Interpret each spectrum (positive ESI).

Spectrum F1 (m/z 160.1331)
86.0967 100 C5H12N+ loss of C3H6O2
101.0598 62 C5H9O2+ loss of C3H9N
160.1320 53 precursor
84.9604 36
83.0503 20
103.0376 11
84.0819 11
69.0710 11 C5H9+ loss of C3H9NO2
87.0998 9
119.0206 9
98.0603 7 C5H8NO+ loss of C3H10O
74.0621 6
142.1239 6
102.0663 6
70.0658 6 C4H8N+ loss of C4H10O2
98.0973 6 C6H12N+ loss of C2H6O2
101.0078 5
116.9852 5
109.0277 5
86.0160 5
113.0120 5
71.0702 5
Which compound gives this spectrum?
Ion formula C8H18NO2+; adduct and structure open. This scan alone may not settle the call. Estimated probability 0.96. Elutes at 0.2 min.

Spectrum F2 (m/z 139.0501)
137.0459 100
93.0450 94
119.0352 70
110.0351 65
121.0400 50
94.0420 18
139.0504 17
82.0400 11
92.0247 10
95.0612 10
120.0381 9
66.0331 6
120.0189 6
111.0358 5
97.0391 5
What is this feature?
[M+H]+ of C6H6N2O2, probably Urocanic acid, O=C(O)C=Cc1cnc[nH]1. Elutes at 0.3 min.

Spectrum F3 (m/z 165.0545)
95.0490 100 C6H7O+ loss of C3H2O2
149.0459 98
124.0501 53
91.0543 44 C7H7+ loss of C2H2O3
123.0438 39 C7H7O2+ loss of C2H2O
77.0388 38 C6H5+ loss of C3H4O3
119.0490 36 C8H7O+ loss of CH2O2
94.0406 11
120.0543 11
150.0501 9
105.0452 8
142.0604 8
146.0334 7
135.0309 7
96.0552 6
92.0569 6
107.0503 6
65.0403 6
107.0222 5
147.0456 5
109.0656 5 C7H9O+ loss of C2O2
151.0494 5
Best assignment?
Best ion formula, uncertain: C9H9O3+. Estimated probability 0.78. Elutes at 0.3 min.

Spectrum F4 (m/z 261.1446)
86.0965 100 C5H12N+ loss of C6H9NO5
200.1279 59 C10H18NO3+ loss of CH3NO2
123.0791 31
84.0818 23 C5H10N+ loss of C6H11NO5
130.0861 22 C6H12NO2+ loss of C5H9NO3
132.1015 20 C6H14NO2+ loss of C5H7NO3
228.1224 15
109.0657 14 C7H9O+ loss of C4H12N2O4
148.0592 14 C5H10NO4+ loss of C6H11NO
182.1191 14
121.1012 13 C9H13+ loss of C2H8N2O5
169.0864 13 C9H13O3+ loss of C2H8N2O2
110.0723 11
130.0525 10
128.1075 9 C7H14NO+ loss of C4H7NO4
127.0517 8
167.0715 7
210.1115 7
98.0969 7 C6H12N+ loss of C5H9NO5
102.0568 7
144.0670 7
118.0879 6
What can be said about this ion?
Best ion formula, uncertain: C11H21N2O5+. Likely class: Carboxylic acids and derivatives. Estimated probability 0.80. Elutes at 0.4 min.

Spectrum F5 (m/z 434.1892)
434.1890 100 precursor
169.0971 55 C8H13N2O2+
201.0693 33
127.0861 17 C6H11N2O+
323.1561 17 C12H27N4O2S2+ loss of C5H5NO2
392.1798 17 C15H30N5O3S2+ loss of C2H2O
272.1438 13
306.1307 12 C12H24N3O2S2+ loss of C5H8N2O2
416.1783 12 C17H30N5O3S2+ loss of H2O
240.1713 9 C12H22N3O2+ loss of C5H10N2O2S2
159.0580 8 C6H11N2OS+
374.1682 7 C15H28N5O2S2+ loss of C2H4O2
417.1710 7
347.1566 7 C14H27N4O2S2+ loss of C3H5NO2
257.1975 7 C12H25N4O2+ loss of C5H7NO2S2
235.0565 6
304.1160 5
289.1692 5 C12H25N4O2S+ loss of C5H7NO2S
183.1120 5 C9H15N2O2+
112.1111 5 C7H14N+
170.1005 5
215.0827 4
What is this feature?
C17H32N5O4S2+; most likely C17H31N5O4S2 as [M+H]+. No structure assigned. This scan alone may not settle the call. Estimated probability 0.75. Elutes at 0.4 min.

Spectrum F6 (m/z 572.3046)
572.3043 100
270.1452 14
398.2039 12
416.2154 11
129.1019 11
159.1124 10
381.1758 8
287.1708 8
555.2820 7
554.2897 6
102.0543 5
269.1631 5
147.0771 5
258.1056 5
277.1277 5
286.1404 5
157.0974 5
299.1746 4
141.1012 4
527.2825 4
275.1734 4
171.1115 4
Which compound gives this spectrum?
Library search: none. No formula scored well. Mass differences fit CH3NO to 527.2825. Fragments with one fitting formula: 102.0543 C4H8NO2+. Elutes at 0.4 min.

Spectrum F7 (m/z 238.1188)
195.1128 100 C10H15N2O2+ loss of HNCO
125.0709 82 C6H9N2O+ loss of C5H7NO2
167.1177 61 C9H15N2O+ loss of C2HNO2
98.0600 50 C5H8NO+ loss of C6H8N2O2
70.0655 24 C4H8N+ loss of C7H8N2O3
154.0727 14
122.0961 14 C8H12N+ loss of C3H4N2O3
196.1166 8
97.0763 5 C5H9N2+ loss of C6H7NO3
113.0714 5 C5H9N2O+ loss of C6H7NO2
193.0976 5 C10H13N2O2+ loss of CH3NO
168.1205 5
126.0745 4
Which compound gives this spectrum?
Best ion formula, uncertain: C11H16N3O3+. Estimated probability 0.68. Elutes at 0.5 min.

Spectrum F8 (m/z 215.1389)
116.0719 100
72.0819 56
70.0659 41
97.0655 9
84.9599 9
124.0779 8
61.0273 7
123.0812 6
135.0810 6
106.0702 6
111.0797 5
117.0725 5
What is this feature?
Likely Valylproline, CC(C)C(N)C(=O)N1CCCC1C(=O)O or a close isomer (C10H18N2O3, [M+H]+). Elutes at 0.5 min.

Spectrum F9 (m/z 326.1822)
195.1128 100 C10H15N2O2+ loss of C4H9N3O2
167.1166 24 C9H15N2O+ loss of C5H9N3O3
116.0716 23 C5H10NO2+
238.1195 21
196.1150 17
184.1083 17 C8H14N3O2+ loss of C6H10N2O2
326.1798 17 precursor
123.0810 13
125.0692 11
309.1538 10 C14H21N4O4+ loss of NH3
110.0724 9
136.0846 8
70.0653 7 C4H8N+
267.1350 7 C13H19N2O4+ loss of CH5N3
176.1130 7 C5H14N5O2+ loss of C9H10O2
209.0988 7
115.0742 7 C6H11O2+
100.0757 6 C5H10NO+
147.1144 6
138.1026 6 C7H12N3+ loss of C7H12N2O4
111.0809 6 C7H11O+
212.1381 6 C10H18N3O2+ loss of C4H6N2O2
Which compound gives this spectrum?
C14H24N5O4+; most likely C14H23N5O4 as [M+H]+. No structure assigned. Estimated probability 0.73. Elutes at 0.7 min.
Structure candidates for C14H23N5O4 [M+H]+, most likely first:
- NC(=O)CC(NC(=O)C1CCCN1C(=O)C1CCCN1)C(N)=O: 0.10
- NCCCC1NC(=O)C2CCCN2C(=O)CNC(=O)CNC1=O (in silico): 0.04
- not listed: 0.86

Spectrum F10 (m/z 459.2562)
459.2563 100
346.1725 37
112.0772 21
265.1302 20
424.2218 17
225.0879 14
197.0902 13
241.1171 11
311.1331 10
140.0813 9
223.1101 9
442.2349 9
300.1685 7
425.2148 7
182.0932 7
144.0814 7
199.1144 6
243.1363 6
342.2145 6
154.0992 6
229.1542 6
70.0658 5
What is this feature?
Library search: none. No formula scored well. Fragments with one fitting formula: 144.0814 C10H10N+, 70.0658 C4H8N+. Elutes at 1.3 min.

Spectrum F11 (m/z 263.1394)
120.0807 100 C8H10N+ loss of C6H9NO3
103.0542 15 C8H7+ loss of C6H12N2O3
261.1315 12
146.0604 10 C9H8NO+ loss of C5H11NO2
220.1295 6
123.0819 6
119.0881 5
109.0642 5 C7H9O+ loss of C7H10N2O2
188.0700 5 C11H10NO2+ loss of C3H9NO
104.0542 4
Annotation?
C14H19N2O3+; most likely C14H18N2O3 as [M+H]+. No structure assigned. Likely class: Carboxylic acids and derivatives. Estimated probability 0.72. Elutes at 1.6 min.

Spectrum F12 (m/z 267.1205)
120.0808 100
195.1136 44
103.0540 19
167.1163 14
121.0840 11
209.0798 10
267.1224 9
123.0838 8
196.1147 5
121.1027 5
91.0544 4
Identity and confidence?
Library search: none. No formula scored well. Fragments with one fitting formula: 120.0808 C8H10N+, 103.0540 C8H7+. Commonly read as 120.0808 (phenylalanine immonium), though other structures fit. Elutes at 1.7 min.

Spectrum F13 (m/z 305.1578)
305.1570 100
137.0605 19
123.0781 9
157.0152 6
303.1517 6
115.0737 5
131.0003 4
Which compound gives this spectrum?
Tentatively Hexaethylene glycol, OCCOCCOCCOCCOCCOCCO (C12H26O7, [M+Na]+). This ion alone may not settle the call. Estimated probability 0.67. Elutes at 2.1 min.

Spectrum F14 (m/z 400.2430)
400.2429 100 precursor
156.0773 49 C6H10N3O2+
110.0710 47 C5H8N3+
354.2373 41 C18H32N3O4+ loss of CH2O2
352.1849 14 C17H26N3O5+ loss of C2H8O
136.0762 12 C8H10NO+
120.0817 10 C8H10N+
355.2373 10
147.1157 9 C11H15+
116.0704 9 C5H10NO2+
129.1023 9 C6H13N2O+
109.1019 6 C8H13+
112.0875 6 C5H10N3+
137.0648 6
213.1139 6
70.0671 5
398.1906 5
159.0930 5
96.0555 5 C4H6N3+
206.0988 5
239.0842 5
214.0492 5 C12H8NO3+ loss of C7H26N2O3
Best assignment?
Best ion formula, uncertain: C19H34N3O6+. Estimated probability 0.80. Elutes at 3.0 min.

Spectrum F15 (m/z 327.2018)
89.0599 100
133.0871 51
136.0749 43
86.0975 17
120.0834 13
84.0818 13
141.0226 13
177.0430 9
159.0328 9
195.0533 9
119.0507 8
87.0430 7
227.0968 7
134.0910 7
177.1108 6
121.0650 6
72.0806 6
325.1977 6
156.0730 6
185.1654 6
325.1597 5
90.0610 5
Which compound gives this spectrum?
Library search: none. Ranked ion formulas (unconfirmed): C15H27N4O4+ (score 0.10, explains 72%). Fragments with one fitting formula: 89.0599 C4H9O2+, 87.0430 C4H7O2+, 86.0975 C5H12N+, 84.0818 C5H10N+, 72.0806 C4H10N+. Commonly read as 89.0599 (polyethylene glycol unit), 86.0975 (leucine or isoleucine immonium), though other structures fit. Elutes at 3.1 min.

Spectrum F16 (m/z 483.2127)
421.2112 100 C25H29N2O4+ loss of CH2O3
180.1015 77 C10H14NO2+
422.2152 28
348.1820 26
361.1941 23
267.1255 18
406.1897 18
315.1711 17 C18H23N2O3+ loss of C8H8O4
293.1361 16
349.1901 15 C22H25N2O2+ loss of C4H6O5
138.0937 15
129.1030 14 C6H13N2O+
362.1900 14
279.1209 13 C15H19O5+
181.1047 12
284.1269 11 C17H18NO3+ loss of C9H13NO4
255.1514 11
333.1553 10
237.1104 10 C13H17O4+
481.2298 10
423.2169 10
294.1481 9 C19H20NO2+ loss of C7H11NO5
Identity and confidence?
Best ion formula, uncertain: C26H31N2O7+. This scan alone may not settle the call. Estimated probability 0.71. Elutes at 3.2 min.

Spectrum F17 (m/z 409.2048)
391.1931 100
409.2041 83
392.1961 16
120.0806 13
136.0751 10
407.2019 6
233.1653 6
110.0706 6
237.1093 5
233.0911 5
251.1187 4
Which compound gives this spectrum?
Best ion formula, uncertain: C19H29N4O6+. This scan alone may not settle the call. Elutes at 3.2 min.

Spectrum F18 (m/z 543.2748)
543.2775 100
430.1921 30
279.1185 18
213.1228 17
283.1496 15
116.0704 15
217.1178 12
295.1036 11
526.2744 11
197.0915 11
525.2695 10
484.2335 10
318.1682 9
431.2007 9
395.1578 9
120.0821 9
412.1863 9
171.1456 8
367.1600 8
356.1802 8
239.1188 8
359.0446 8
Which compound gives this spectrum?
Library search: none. No formula scored well. Fragments with one fitting formula: 116.0704 C5H10NO2+. Elutes at 3.2 min.

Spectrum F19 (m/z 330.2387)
86.0968 100 C5H12N+
185.1643 50 C10H21N2O+ loss of C6H11NO3
72.0815 33 C4H10N+
215.1365 19
231.1701 13 C11H23N2O3+ loss of C5H9NO
70.0655 13 C4H8N+
87.0994 12
118.0854 11 C5H12NO2+
84.0804 10 C5H10N+
186.1676 10
116.0700 9 C5H10NO2+
120.0811 9 C8H10N+
315.1358 8
217.1569 8
223.0921 7
286.1544 7
213.1556 7
130.0867 7 C6H12NO2+
256.1195 7
110.0718 6 C5H8N3+
140.0663 6
149.0591 6 C9H9O2+ loss of C7H23N3O2
Identity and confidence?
C16H32N3O4+; most likely C16H31N3O4 as [M+H]+. No structure assigned. Estimated probability 0.94. Elutes at 3.2 min.
Structure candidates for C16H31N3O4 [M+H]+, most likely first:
- Leu-Val-Val, CC(C)CC(N)C(=O)NC(C(=O)NC(C(=O)O)C(C)C)C(C)C: 0.11
- Ile-Val-Val, CCC(C)C(N)C(=O)NC(C(=O)NC(C(=O)O)C(C)C)C(C)C: 0.05
- Val-Ile-Val, CCC(C)C(NC(=O)C(N)C(C)C)C(=O)NC(C(=O)O)C(C)C: 0.05
- Val-Leu-Val, CC(C)CC(NC(=O)C(N)C(C)C)C(=O)NC(C(=O)O)C(C)C: 0.03
- not listed: 0.76

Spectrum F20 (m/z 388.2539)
89.0599 100 C4H9O2+ (piece *CCOCCO)
133.0858 91 C6H13O3+ (piece *CCOCCOCCO)
177.1117 26 C8H17O4+ (piece *CCOCCOCCOCCO)
371.2272 8 C16H35O9+ loss of NH3
134.0897 6
90.0631 5
87.0442 5 C4H7O2+
Annotation?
[M+NH4]+ of C16H34O9, probably Octaethylene glycol, OCCOCCOCCOCCOCCOCCOCCOCCO. Likely class: Organooxygen compounds. Estimated probability 0.88. Elutes at 3.3 min.
Structure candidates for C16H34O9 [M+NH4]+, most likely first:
- Octaethylene glycol, OCCOCCOCCOCCOCCOCCOCCOCCO: 0.88
- not listed: 0.12

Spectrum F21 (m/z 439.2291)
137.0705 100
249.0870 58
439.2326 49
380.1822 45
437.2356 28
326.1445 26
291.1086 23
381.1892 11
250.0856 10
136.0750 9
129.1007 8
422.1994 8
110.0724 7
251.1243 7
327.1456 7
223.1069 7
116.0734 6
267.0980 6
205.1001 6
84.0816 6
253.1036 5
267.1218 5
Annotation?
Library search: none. No formula scored well. Fragments with one fitting formula: 84.0816 C5H10N+. Elutes at 3.4 min.

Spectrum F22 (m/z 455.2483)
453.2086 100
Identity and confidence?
Best ion formula, uncertain: C20H39O11+. This scan alone may not settle the call. Some main peaks are unassigned, so the spectrum may be mixed. Elutes at 3.5 min.

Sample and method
Organism or sample type: Homo sapiens
Instrument: maXis
Preparation in this study: Dry fecal swabs extracted with 90% ethanol, resuspended in 50% methanol; internal standards sulfonamides; C18 reverse-phase UHPLC, Bruker maXis Impact HD, positive ESI.
Study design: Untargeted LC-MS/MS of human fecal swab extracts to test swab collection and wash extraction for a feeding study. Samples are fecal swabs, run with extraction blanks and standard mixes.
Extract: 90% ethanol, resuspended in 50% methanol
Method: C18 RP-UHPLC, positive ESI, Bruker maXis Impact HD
Material: feces (swab extract)
Project: feeding study
